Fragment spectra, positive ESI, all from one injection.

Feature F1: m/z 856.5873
mz = 184.0733 abundance = 21 id = C5H15NO4P+
mz = 756.5585 abundance = 4 id = C49H74NO5+ loss of CH9O3P
mz = 832.6023 abundance = 13
mz = 853.8557 abundance = 2
mz = 856.5867 abundance = 100 id = C50H83NO8P+ precursor
Interpretation: Likely formula C50H82NO8P ([M+H]+, ion C50H83NO8P+). Likely class: Glycerophospholipids. Eluted at 355 s.

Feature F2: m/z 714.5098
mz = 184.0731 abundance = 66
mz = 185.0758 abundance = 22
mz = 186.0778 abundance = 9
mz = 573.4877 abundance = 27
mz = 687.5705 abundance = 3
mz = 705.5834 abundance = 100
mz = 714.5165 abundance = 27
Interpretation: Ion formula probably C39H73NO8P+. Much of the strong signal is not assigned to this ion. Eluted at 349 s.

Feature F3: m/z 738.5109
mz = 184.0728 abundance = 15 id = C5H15NO4P+
mz = 311.2590 abundance = 9 id = C19H35O3+
mz = 573.4891 abundance = 19 id = C37H65O4+ loss of C4H8NO4P
mz = 597.4889 abundance = 100 id = C39H65O4+ loss of C2H8NO4P
mz = 705.5820 abundance = 26
mz = 714.5103 abundance = 15
mz = 720.5318 abundance = 9
Interpretation: Ion formula probably C41H73NO8P+. Likely class: Glycerophospholipids. Eluted at 349 s.

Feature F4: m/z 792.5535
mz = 184.0723 abundance = 20 id = C5H15NO4P+
mz = 577.5201 abundance = 4 id = C37H69O4+
mz = 621.4891 abundance = 17 id = C41H65O4+ loss of C4H14NO4P
mz = 704.5741 abundance = 3 id = C43H79NO4P+ loss of C2O4
mz = 717.5950 abundance = 6
mz = 762.5120 abundance = 15
mz = 790.0281 abundance = 1
mz = 792.5532 abundance = 100 id = C45H79NO8P+ precursor
Interpretation: Ion formula probably C45H79NO8P+. A better scan would help confirm this. Eluted at 341 s.

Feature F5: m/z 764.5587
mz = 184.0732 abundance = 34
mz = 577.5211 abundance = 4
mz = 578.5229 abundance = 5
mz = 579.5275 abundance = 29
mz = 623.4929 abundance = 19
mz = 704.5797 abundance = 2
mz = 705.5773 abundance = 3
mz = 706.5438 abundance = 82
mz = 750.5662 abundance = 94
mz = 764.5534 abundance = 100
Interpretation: Ion formula probably C44H79NO7P+. Eluted at 345 s.

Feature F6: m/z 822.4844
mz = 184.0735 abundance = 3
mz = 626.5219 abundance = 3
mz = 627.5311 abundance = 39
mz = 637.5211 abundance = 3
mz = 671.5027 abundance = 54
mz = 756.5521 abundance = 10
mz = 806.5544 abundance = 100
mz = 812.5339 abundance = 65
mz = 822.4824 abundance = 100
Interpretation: Ion formula probably C48H69KN3O6+. Another ion of the same compound would help confirm this. Eluted at 339 s.

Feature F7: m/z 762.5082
mz = 184.0731 abundance = 32 id = C5H15NO4P+
mz = 577.5168 abundance = 18 id = C37H69O4+ loss of C6H4NO4P
mz = 621.4874 abundance = 88 id = C41H65O4+ loss of C2H8NO4P
mz = 699.5793 abundance = 9
mz = 703.5804 abundance = 3
mz = 704.5766 abundance = 13
mz = 717.5922 abundance = 81
mz = 762.5100 abundance = 100 id = C43H73NO8P+ precursor
Interpretation: Ion formula probably C43H73NO8P+. Likely class: Glycerophospholipids. Eluted at 341 s.

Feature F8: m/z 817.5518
mz = 163.1106 abundance = 4
mz = 184.0723 abundance = 10 id = C5H15NO4P+
mz = 219.1738 abundance = 38 id = C15H23O+
mz = 235.1691 abundance = 4
mz = 364.1856 abundance = 4 id = C16H31NO6P+
mz = 470.2295 abundance = 9 id = C23H37NO7P+
mz = 526.2913 abundance = 8 id = C27H45NO7P+
mz = 582.3502 abundance = 4
mz = 627.5359 abundance = 8
mz = 628.5385 abundance = 8
mz = 629.5453 abundance = 12
mz = 632.3321 abundance = 5 id = C34H51NO8P+ loss of C12H27N
mz = 671.5015 abundance = 39
mz = 673.5074 abundance = 43
mz = 688.3970 abundance = 10 id = C38H59NO8P+ loss of C8H19N
mz = 756.5555 abundance = 94
mz = 759.5621 abundance = 3
mz = 772.5283 abundance = 4 id = C45H75NO7P+ loss of CH3NO
mz = 800.5125 abundance = 6
mz = 812.5174 abundance = 49
mz = 814.5353 abundance = 79
mz = 817.5486 abundance = 100 id = C46H78N2O8P+ precursor
Interpretation: Ion formula probably C46H78N2O8P+. Another ion of the same compound would help confirm this. Eluted at 350 s.

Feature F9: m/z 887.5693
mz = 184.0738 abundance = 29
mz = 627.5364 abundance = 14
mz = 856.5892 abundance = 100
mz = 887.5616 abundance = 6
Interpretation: Ion formula probably C47H84O13P+. A better scan would help confirm this. Eluted at 355 s.

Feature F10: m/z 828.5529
mz = 146.9812 abundance = 1
mz = 184.0728 abundance = 1
mz = 623.5056 abundance = 2
mz = 645.4875 abundance = 17
mz = 769.4808 abundance = 19 id = C43H71NaO8P+ loss of C3H9N
mz = 806.5743 abundance = 1
mz = 807.5773 abundance = 1
mz = 810.5863 abundance = 10
mz = 825.9135 abundance = 1
mz = 828.5538 abundance = 100 id = C46H80NNaO8P+ precursor
Interpretation: Likely formula C46H80NO8P ([M+Na]+, ion C46H80NNaO8P+). Likely class: Glycerophospholipids. Eluted at 363 s.

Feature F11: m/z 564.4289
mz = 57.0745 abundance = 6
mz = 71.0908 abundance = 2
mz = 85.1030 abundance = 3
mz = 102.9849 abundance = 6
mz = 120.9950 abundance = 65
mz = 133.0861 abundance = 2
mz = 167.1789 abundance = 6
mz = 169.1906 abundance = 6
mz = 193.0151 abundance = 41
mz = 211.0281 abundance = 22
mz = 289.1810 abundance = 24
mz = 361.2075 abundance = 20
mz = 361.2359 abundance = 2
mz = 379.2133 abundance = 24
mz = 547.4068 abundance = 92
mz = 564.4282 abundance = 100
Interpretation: Likely formula C30H58O6S ([M+NH4]+, ion C30H62NO6S+). Eluted at 351 s.

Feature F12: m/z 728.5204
mz = 146.9802 abundance = 4
mz = 523.4710 abundance = 4
mz = 545.4583 abundance = 7
mz = 577.5203 abundance = 70 id = C37H69O4+ loss of C3H6NO4P
mz = 651.5366 abundance = 100
mz = 669.4447 abundance = 13 id = C37H66O8P+ loss of C3H9N
mz = 728.5222 abundance = 94 id = C40H75NO8P+ precursor
Interpretation: Likely formula C40H74NO8P ([M+H]+, ion C40H75NO8P+). A better scan would help confirm this. Eluted at 351 s.

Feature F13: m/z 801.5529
mz = 163.1109 abundance = 3
mz = 203.1423 abundance = 15 id = C14H19O+
mz = 219.1737 abundance = 100 id = C15H23O+
mz = 219.7926 abundance = 6
mz = 219.8043 abundance = 11
mz = 220.0268 abundance = 17
mz = 220.0482 abundance = 4
mz = 220.1470 abundance = 7
mz = 220.2540 abundance = 17
mz = 560.2773 abundance = 5 id = C32H38N3O6+
mz = 566.3597 abundance = 7
mz = 616.3400 abundance = 5 id = C36H46N3O6+ loss of C12H27N
mz = 672.4033 abundance = 6 id = C40H54N3O6+ loss of C8H19N
mz = 728.4651 abundance = 25 id = C44H62N3O6+ loss of C4H11N
mz = 780.5590 abundance = 2
mz = 784.5261 abundance = 56 id = C48H70N3O6+ loss of NH3
mz = 799.0015 abundance = 8
mz = 801.5540 abundance = 74 id = C48H73N4O6+ precursor
Interpretation: Tentatively Irganox 3114, CC(C)(C)c1cc(Cn2c(=O)n(Cc3cc(C(C)(C)C)c(O)c(C(C)(C)C)c3)c(=O)n(Cc3cc(C(C)(C)C)c(O)c(C(C)(C)C)c3)c2=O)cc(C(C)(C)C)c1O (C48H69N3O6, [M+NH4]+). Likely class: Benzene and substituted derivatives. Eluted at 337 s.
Candidates for C48H69N3O6 [M+NH4]+, with the chance of each: 0.65 Irganox 3114, CC(C)(C)c1cc(Cn2c(=O)n(Cc3cc(C(C)(C)C)c(O)c(C(C)(C)C)c3)c(=O)n(Cc3cc(C(C)(C)C)c(O)c(C(C)(C)C)c3)c2=O)cc(C(C)(C)C)c1O | 0.35 not listed

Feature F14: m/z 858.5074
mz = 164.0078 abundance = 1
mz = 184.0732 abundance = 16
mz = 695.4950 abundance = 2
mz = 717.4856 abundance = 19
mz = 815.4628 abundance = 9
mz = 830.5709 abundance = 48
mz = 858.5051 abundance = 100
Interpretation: Ion formula probably C49H74NNaO8P+. Eluted at 340 s.

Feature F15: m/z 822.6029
mz = 184.0716 abundance = 8
mz = 341.3057 abundance = 16 id = C21H41O3+
mz = 627.5352 abundance = 100 id = C41H71O4+ loss of C6H14NO4P
mz = 812.5441 abundance = 30
mz = 822.5972 abundance = 33 id = C47H85NO8P+ precursor
Interpretation: Ion formula probably C47H85NO8P+. A better scan would help confirm this. Eluted at 360 s.

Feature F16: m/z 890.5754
mz = 184.0734 abundance = 23 id = C5H15NO4P+
mz = 613.5213 abundance = 19
mz = 832.5815 abundance = 5
mz = 873.5555 abundance = 4
mz = 878.5746 abundance = 100
mz = 890.5868 abundance = 5
Interpretation: Ion formula probably C46H85NO13P+. A better scan would help confirm this. Eluted at 338 s.

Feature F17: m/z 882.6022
mz = 184.0728 abundance = 19 id = C5H15NO4P+
mz = 385.2757 abundance = 3
mz = 697.5151 abundance = 4
mz = 723.5354 abundance = 93
mz = 806.5724 abundance = 6 id = C46H81NO8P+ loss of C6H4
mz = 864.5569 abundance = 60
mz = 882.6006 abundance = 100 id = C52H85NO8P+ precursor
Interpretation: Likely formula C52H84NO8P ([M+H]+, ion C52H85NO8P+). Eluted at 368 s.

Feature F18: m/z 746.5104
mz = 184.0733 abundance = 31 id = C5H15NO4P+
mz = 362.2473 abundance = 5
mz = 364.2600 abundance = 4
mz = 383.2565 abundance = 10
mz = 385.2741 abundance = 5 id = C25H37O3+
mz = 605.4941 abundance = 4
mz = 623.5055 abundance = 100 id = C41H67O4+ loss of C2H6NO3P
Interpretation: Probably PE 38:6, C43H74NO8P, as [M+H-H2O]+. Eluted at 372 s.

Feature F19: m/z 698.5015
mz = 119.0855 abundance = 77 id = C9H11+
mz = 133.0647 abundance = 2
mz = 413.3271 abundance = 5 id = C24H45O5+
mz = 547.3943 abundance = 5
mz = 557.4904 abundance = 3
mz = 681.4737 abundance = 100 id = C42H65O7+ loss of NH3
mz = 698.5065 abundance = 49 id = C42H68NO7+ precursor
Interpretation: Ion formula probably C42H68NO7+. Eluted at 366 s.
Candidates for C42H64O7 [M+NH4]+, with the chance of each: 0.33 CCCCCCCCCCCCCCCCCC(=O)OCC(O)C1OC(c2ccc(C)c(C)c2)OC2COC(c3ccc(C)c(C)c3)OC21 | 0.67 not listed

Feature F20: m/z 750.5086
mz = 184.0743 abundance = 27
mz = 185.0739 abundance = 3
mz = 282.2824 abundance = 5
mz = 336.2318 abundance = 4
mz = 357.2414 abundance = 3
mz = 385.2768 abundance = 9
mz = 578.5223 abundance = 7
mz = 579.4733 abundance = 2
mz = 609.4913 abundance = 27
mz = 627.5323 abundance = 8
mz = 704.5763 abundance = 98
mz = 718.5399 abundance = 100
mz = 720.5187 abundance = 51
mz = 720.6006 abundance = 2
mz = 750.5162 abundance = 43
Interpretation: Ion formula probably C42H73NO8P+. Much of the strong signal is not assigned to this ion. Eluted at 354 s.

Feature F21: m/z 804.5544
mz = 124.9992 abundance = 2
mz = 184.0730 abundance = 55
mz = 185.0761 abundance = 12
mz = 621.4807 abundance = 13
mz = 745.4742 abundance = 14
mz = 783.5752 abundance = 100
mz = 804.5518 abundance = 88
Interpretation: Composition C44H80NNaO8P+; not identified further. A better scan would help confirm this. Eluted at 370 s.

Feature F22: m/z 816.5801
mz = 184.0729 abundance = 3
mz = 341.3052 abundance = 8 id = C21H41O3+
mz = 627.5360 abundance = 100 id = C41H71O4+ loss of C3H12NO6P
mz = 631.5511 abundance = 3
mz = 673.5204 abundance = 3
mz = 674.5202 abundance = 5
mz = 675.5270 abundance = 38
mz = 758.5694 abundance = 13 id = C42H81NO8P+ loss of C2H2O2
mz = 799.5504 abundance = 7 id = C44H80O10P+ loss of NH3
mz = 812.5494 abundance = 21
Interpretation: Ion formula probably C44H83NO10P+. Likely class: Glycerophospholipids. Eluted at 365 s.

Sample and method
Source: Mus musculus
Run details: sex: male; material: retinal tissue; method: QTOF positive mode; time: 1 year old
Study: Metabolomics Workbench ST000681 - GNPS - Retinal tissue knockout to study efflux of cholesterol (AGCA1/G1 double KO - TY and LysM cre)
Tags: Metabolomics Workbench, ST000681, MS analysis
